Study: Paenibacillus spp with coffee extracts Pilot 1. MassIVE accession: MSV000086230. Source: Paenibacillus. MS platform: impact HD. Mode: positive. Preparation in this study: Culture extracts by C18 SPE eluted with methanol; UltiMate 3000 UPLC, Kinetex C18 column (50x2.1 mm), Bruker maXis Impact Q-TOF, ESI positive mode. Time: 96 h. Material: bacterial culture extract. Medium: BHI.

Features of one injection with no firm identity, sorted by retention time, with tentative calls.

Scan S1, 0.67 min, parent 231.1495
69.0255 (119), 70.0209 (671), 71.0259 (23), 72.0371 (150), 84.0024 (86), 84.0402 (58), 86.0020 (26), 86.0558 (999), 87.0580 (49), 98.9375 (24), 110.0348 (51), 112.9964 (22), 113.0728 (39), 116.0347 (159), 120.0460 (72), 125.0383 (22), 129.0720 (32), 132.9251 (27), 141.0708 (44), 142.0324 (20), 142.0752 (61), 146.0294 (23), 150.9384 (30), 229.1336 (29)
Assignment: Unassigned.

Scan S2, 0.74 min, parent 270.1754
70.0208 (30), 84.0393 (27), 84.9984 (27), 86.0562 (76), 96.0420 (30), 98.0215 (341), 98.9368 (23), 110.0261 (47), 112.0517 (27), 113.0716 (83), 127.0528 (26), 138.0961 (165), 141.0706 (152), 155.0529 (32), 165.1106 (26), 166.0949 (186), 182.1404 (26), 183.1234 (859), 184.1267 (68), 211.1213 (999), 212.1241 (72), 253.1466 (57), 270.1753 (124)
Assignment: No annotation.

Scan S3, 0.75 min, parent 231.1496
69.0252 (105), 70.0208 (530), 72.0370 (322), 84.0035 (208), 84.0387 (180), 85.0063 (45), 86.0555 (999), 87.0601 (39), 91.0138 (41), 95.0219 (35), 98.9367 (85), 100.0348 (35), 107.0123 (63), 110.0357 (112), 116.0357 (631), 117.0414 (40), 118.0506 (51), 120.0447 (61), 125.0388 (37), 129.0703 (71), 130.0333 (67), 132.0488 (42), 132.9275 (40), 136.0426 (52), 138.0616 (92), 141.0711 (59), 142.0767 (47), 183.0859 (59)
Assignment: Fragments with one fitting formula: 129.0703 C10H9+.

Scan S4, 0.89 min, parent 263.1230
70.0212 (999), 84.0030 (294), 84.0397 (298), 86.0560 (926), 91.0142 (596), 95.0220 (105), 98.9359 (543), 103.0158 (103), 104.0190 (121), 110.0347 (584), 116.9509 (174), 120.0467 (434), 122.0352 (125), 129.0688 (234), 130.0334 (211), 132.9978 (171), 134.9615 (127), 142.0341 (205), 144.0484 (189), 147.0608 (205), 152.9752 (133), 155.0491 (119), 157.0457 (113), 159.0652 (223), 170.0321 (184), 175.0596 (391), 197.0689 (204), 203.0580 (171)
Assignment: Fragments with one fitting formula: 110.0347 C4H4N3O+.

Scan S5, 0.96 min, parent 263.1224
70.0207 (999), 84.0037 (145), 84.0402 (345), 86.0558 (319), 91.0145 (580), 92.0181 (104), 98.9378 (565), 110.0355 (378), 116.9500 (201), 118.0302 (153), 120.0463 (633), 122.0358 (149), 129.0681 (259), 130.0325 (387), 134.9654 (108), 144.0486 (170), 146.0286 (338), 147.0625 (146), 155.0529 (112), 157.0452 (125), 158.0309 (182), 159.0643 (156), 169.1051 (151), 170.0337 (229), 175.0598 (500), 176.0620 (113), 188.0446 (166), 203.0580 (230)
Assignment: Unassigned.

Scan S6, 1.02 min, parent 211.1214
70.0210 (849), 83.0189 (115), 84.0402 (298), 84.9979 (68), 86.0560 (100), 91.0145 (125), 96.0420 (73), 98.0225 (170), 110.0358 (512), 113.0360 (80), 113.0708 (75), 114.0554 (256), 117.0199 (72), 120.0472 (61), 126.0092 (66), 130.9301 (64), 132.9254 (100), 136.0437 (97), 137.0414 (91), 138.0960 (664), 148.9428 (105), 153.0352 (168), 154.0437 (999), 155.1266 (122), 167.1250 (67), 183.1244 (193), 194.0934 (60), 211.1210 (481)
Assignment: Fragments with one fitting formula: 114.0554 C5H8NO2+.

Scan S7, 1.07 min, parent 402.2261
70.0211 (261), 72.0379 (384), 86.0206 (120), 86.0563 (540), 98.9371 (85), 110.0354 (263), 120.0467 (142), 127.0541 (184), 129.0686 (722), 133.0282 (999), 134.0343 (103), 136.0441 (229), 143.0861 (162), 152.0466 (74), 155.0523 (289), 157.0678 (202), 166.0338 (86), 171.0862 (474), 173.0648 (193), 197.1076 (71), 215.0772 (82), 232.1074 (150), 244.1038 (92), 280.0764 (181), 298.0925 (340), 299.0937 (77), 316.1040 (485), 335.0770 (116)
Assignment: Fragments with one fitting formula: 143.0861 C11H11+, 127.0541 C10H7+.

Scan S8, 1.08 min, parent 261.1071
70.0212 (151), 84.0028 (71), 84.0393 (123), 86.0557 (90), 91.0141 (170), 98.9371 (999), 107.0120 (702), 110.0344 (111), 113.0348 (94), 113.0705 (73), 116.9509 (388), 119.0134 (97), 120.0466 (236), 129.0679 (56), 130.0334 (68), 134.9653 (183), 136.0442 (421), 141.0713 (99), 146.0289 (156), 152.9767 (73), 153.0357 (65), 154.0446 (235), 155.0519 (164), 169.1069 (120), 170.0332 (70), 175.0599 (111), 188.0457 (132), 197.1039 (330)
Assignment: Fragments with one fitting formula: 113.0705 C5H9N2O+, 113.0348 C4H5N2O2+, 110.0344 C4H4N3O+.

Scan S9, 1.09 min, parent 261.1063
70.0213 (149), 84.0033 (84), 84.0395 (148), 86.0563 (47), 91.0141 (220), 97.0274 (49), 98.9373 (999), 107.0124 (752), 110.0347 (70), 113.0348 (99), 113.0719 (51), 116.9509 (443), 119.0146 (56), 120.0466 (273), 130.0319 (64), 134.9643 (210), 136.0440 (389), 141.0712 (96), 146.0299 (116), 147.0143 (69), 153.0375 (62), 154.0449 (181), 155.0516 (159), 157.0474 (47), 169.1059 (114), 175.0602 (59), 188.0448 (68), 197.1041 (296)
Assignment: Fragments with one fitting formula: 110.0347 C4H4N3O+.

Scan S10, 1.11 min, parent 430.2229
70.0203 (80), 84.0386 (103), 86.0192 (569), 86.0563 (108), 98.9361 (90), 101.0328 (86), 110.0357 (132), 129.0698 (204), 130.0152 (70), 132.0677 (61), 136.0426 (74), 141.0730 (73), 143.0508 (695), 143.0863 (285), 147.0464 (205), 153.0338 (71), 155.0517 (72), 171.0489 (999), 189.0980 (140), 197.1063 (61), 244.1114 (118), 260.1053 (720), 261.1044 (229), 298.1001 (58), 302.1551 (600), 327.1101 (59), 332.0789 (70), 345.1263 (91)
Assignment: Fragments with one fitting formula: 143.0863 C11H11+, 129.0698 C10H9+.

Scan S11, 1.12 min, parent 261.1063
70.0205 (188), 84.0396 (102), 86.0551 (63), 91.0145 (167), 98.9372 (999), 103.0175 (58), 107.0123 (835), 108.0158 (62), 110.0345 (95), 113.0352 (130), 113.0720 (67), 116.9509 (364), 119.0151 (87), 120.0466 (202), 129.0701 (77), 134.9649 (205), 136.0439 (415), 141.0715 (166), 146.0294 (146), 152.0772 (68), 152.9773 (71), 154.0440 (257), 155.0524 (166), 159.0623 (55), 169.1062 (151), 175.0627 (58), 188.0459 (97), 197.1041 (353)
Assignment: Fragments with one fitting formula: 129.0701 C10H9+, 110.0345 C4H4N3O+.

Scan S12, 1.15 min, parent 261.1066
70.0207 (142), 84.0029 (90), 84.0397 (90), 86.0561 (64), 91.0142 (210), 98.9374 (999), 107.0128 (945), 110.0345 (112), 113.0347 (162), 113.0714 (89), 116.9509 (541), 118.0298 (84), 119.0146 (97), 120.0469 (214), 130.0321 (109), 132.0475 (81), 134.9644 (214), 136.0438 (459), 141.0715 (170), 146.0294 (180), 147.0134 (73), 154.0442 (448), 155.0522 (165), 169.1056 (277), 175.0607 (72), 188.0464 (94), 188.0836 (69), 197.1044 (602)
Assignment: Fragments with one fitting formula: 113.0714 C5H9N2O+, 113.0347 C4H5N2O2+, 110.0345 C4H4N3O+.

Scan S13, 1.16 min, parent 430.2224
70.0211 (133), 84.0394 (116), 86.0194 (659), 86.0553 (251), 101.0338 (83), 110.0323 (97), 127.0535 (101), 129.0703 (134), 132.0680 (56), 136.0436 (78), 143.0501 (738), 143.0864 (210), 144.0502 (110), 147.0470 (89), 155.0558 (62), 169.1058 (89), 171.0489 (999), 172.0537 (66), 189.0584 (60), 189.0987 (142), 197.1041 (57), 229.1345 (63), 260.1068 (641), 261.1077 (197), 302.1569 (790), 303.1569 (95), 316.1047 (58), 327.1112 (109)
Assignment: Fragments with one fitting formula: 129.0703 C10H9+, 127.0535 C10H7+, 101.0338 C3H5N2O2+.

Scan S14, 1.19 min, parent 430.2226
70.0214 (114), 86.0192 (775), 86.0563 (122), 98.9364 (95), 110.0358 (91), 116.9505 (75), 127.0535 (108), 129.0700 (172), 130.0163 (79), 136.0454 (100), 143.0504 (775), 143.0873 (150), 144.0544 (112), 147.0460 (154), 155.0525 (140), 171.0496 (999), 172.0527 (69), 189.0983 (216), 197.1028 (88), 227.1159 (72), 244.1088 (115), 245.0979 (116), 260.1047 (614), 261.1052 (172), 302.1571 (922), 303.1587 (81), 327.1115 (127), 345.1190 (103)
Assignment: Fragments with one fitting formula: 129.0700 C10H9+, 127.0535 C10H7+.

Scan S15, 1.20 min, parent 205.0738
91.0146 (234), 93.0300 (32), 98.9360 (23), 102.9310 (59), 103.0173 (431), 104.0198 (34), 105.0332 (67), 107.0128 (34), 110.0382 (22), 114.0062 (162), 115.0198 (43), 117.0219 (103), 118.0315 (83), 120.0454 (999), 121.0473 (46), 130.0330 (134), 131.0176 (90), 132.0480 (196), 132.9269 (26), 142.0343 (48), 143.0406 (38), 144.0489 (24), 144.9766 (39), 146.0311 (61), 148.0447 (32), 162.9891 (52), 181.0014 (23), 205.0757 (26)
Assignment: Tentative formulas, best first: C7H14N2O3P+ (score 0.18, explains 43%).
